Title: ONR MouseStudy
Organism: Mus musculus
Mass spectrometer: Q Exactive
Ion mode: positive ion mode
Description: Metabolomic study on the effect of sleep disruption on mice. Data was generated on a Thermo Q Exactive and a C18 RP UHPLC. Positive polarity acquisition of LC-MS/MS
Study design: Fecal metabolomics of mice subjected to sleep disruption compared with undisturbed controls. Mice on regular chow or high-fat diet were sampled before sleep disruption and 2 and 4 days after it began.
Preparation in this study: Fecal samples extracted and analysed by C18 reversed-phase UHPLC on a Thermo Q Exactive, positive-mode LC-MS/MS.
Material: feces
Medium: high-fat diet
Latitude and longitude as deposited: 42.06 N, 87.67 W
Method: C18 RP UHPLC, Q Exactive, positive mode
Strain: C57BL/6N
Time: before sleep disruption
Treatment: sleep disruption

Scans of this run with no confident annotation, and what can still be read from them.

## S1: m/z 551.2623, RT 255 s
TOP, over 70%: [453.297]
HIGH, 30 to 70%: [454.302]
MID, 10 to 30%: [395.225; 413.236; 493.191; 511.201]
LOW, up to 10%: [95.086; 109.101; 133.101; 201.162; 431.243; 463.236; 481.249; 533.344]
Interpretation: Tentative composition C27H44NaO8S+. A better scan would help confirm this. Estimated probability 0.52.

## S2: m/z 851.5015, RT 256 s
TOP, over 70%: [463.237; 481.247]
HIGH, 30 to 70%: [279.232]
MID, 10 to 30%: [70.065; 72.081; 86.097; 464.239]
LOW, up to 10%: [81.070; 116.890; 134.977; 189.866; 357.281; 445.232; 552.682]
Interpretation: Small ions: 86.097 C5H12N+, 72.081 C4H10N+, 70.065 C4H8N+.

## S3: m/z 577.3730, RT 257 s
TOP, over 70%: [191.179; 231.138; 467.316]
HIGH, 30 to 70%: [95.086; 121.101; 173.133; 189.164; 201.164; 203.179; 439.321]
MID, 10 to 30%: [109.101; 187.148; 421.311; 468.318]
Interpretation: Tentative composition C33H53O8+. Another ion of the same compound would help confirm this. Estimated probability 0.89.

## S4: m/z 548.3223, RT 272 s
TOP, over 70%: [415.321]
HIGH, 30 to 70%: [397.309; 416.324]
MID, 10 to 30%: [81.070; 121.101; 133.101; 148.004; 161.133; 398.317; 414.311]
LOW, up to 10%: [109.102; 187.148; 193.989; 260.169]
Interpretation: Tentative composition C27H50NO8S+. A better scan would help confirm this. Estimated probability 0.52.

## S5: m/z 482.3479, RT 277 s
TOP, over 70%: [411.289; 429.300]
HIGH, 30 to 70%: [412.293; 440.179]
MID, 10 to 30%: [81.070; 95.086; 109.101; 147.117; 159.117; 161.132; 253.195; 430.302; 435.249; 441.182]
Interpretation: Ion C27H48NO6+, likely [M+NH4]+ of C27H44O6; structure open. Class: Steroids and steroid derivatives. Estimated probability 0.88.
Candidates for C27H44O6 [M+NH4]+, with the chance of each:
  CC(CC=CC(CO)C(=O)O)C1CCC2C3C(O)CC4CC(O)CCC4(C)C3CC(O)C12C, p=0.22
  CC(CCC(O)(O)C(C)C(=O)O)C1CCC2C3C(O)C=C4CC(O)CCC4(C)C3CCC12C, p=0.04
  CC(=CCCC(C)C1CCC2C3C(O)C(O)C4CC(O)CCC4(C)C3CC(O)C12C)C(=O)O, p=0.04
  other, p=0.70

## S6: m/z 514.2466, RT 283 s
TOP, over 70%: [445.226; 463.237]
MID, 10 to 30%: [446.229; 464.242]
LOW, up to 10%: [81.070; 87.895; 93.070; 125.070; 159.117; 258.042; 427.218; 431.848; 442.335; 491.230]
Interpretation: Candidate ion formulas, none certain: C25H40NO8S+ 0.19. Small ions: 93.070 C7H9+.

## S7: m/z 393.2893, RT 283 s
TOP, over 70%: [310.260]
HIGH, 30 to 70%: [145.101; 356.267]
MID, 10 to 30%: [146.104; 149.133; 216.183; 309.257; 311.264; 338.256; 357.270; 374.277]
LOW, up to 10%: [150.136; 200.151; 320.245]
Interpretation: Small ions: 149.133 C11H17+, 145.101 C11H13+.

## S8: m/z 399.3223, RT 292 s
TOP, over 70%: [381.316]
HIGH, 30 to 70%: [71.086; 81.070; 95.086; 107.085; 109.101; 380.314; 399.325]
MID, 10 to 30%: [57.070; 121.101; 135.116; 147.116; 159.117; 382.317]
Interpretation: Small ions: 109.101 C8H13+, 95.086 C7H11+, 81.070 C6H9+.

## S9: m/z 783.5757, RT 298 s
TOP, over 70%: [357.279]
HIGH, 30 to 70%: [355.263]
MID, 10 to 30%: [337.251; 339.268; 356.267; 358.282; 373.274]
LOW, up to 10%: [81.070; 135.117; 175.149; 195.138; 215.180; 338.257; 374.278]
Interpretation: Tentatively CC(CCC(=O)O)C1CCC2C3C(O)CC4CC(OC(=O)CCC(C)C5CCC6C7C(O)CC8CC(O)CCC8(C)C7CC(O)C56C)CCC4(C)C3CCC12C or a related isomer (C48H78O8, [M+H]+). Estimated probability 0.51.
Candidates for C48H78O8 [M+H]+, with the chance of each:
  CC(CCC(=O)O)C1CCC2C3C(O)CC4CC(OC(=O)CCC(C)C5CCC6C7C(O)CC8CC(O)CCC8(C)C7CC(O)C56C)CCC4(C)C3CCC12C, p=0.38
  CC(CCC(=O)OC1CCC2(C)C(C1)CC(O)C1C2CC(O)C2(C)C(C(C)CCC(=O)O)CCC12)C1CCC2C3CCC4CC(O)CCC4(C)C3CC(O)C12C, p=0.10
  CC(CCC(=O)OC1CCC2(C)C(C1)CC(O)C1C2CC(O)C2(C)C(C(C)CCC(=O)O)CCC12)C1CCC2C3C(O)CC4CC(O)CCC4(C)C3CCC12C, p=0.07
  other, p=0.45

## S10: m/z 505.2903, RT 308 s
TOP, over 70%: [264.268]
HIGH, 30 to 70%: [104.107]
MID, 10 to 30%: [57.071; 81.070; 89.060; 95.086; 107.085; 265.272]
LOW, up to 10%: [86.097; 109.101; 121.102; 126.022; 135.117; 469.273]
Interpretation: Candidate ion formulas, none certain: C27H41N2O7+ 0.12. Small ions: 104.107 C5H14NO+, 89.060 C4H9O2+, 57.071 C4H9+. Commonly read as 104.107 (choline), 89.060 (polyethylene glycol unit), though other structures fit.
